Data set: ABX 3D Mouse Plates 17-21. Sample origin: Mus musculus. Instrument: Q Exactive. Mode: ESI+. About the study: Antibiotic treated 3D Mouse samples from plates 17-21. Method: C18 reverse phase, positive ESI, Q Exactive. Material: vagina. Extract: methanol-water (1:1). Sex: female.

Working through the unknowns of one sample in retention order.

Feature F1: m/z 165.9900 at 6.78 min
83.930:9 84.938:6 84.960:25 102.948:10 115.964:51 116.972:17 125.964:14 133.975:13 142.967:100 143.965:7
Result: Likely inorganic or metal-containing ion.

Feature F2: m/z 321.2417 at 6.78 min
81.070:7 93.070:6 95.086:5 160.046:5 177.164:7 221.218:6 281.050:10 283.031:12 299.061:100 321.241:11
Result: Likely siloxane background ion.

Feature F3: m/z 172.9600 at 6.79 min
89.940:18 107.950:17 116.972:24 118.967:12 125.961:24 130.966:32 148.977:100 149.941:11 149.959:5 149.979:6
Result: Likely inorganic or metal-containing ion.

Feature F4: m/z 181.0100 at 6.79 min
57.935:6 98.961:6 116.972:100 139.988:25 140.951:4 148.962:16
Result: Likely inorganic or metal-containing ion.

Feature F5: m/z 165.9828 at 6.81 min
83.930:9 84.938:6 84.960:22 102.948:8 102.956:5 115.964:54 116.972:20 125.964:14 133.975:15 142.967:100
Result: Likely inorganic or metal-containing ion.

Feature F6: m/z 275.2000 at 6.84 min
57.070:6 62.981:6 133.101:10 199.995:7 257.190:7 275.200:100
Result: Neutral losses: H2O to 257.190. Ion C18H27O2+, likely [M+H]+ of C18H26O2; structure open.
Chance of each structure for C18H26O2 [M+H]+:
- 0.44 Nandrolone, CC12CCC3C4CCC(=O)C=C4CCC3C1CCC2O
- 0.23 17beta-hydroxy-3-oxo-19-nor-5alpha-androst-1-ene, CC12CCC3C4=CCC(=O)CC4CCC3C1CCC2O
- 0.05 CC12CCC3C4CCC(=O)C=C4CCC3C1CC(O)C2
- 0.28 not listed

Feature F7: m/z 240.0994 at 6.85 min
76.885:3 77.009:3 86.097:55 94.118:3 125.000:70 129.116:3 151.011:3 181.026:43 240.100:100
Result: Neutral losses: C3H9N to 181.026. [M]+ of C8H19NO5P; a weak lead is C[N+](C)(C)CCOP(=O)(O)OCCC=O or something close to it. Likely class: Organic phosphoric acids and derivatives.
Chance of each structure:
- 0.30 Glycero-3-phosphocholine, C[N+](C)(C)CCOP(=O)([O-])OCC(O)CO as [M+H-H2O]+
- 0.21 C[N+](C)(C)CCOP(=O)(O)OCCC=O as [M]+
- 0.06 C[N+](C)(C)CCOP(=O)([O-])OCC1CO1 as [M+H]+
- 0.06 2-oxopropyl 2-(trimethylazaniumyl)ethyl phosphate, CC(=O)COP(=O)([O-])OCC[N+](C)(C)C as [M]+
- 0.37 not listed

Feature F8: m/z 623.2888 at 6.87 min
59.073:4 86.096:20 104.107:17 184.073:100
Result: Unknown.

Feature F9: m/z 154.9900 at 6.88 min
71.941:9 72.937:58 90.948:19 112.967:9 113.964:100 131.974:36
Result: Likely inorganic or metal-containing ion.

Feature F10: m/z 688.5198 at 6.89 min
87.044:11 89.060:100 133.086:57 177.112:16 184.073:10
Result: Ion C34H74NO12+, likely [M+NH4]+ of C34H70O12; structure open.
Chance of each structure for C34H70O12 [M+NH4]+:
- 0.36 CCCCCCCCCCCCOCCOCCOCCOCCOCCOCCOCCOCCOCCOCCOCCO
- 0.04 CCCCCCCCCCC(C)OCCOCCOCCOCCOCCOCCOCCOCCOCCOCCOCCO (in silico)
- 0.60 not listed

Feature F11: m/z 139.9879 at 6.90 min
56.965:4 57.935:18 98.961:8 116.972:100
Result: Likely inorganic or metal-containing ion. A better scan would help confirm this.

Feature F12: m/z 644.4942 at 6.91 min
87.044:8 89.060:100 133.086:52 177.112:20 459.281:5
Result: Assigned ions: 459.281 C20H43O11+, 177.112 C8H17O4+, 133.086 C6H13O3+, 89.060 C4H9O2+, 87.044 C4H7O2+. Ion C32H70NO11+, likely [M+NH4]+ of C32H66O11; structure open. Likely class: Organooxygen compounds.
Chance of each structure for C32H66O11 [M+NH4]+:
- 0.37 CCCCCCCCCCCCOCCOCCOCCOCCOCCOCCOCCOCCOCCOCCO
- 0.06 CC(C)CC(C)CC(CC(C)C)OCCOCCOCCOCCOCCOCCOCCOCCOCCOCCO
- 0.04 CCCCCCCCCCC(C)OCCOCCOCCOCCOCCOCCOCCOCCOCCOCCO (in silico)
- 0.53 not listed

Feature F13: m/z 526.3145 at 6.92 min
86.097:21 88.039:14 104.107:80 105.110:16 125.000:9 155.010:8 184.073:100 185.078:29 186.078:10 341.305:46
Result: A weak lead: PC 16:0;O, C24H48NO9P, [M+H]+.

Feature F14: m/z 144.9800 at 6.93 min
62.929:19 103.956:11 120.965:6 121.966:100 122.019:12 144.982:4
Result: Likely inorganic or metal-containing ion.

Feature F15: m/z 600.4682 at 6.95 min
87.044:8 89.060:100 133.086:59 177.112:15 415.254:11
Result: Fragments: 415.254 C18H39O10+, 177.112 C8H17O4+, 133.086 C6H13O3+, 89.060 C4H9O2+, 87.044 C4H7O2+. Likely Polidocanol, CCCCCCCCCCCCOCCOCCOCCOCCOCCOCCOCCOCCOCCO or a close isomer (C30H62O10, [M+NH4]+). Likely class: Organooxygen compounds.
Chance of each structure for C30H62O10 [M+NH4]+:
- 0.85 Polidocanol, CCCCCCCCCCCCOCCOCCOCCOCCOCCOCCOCCOCCOCCO
- 0.15 not listed
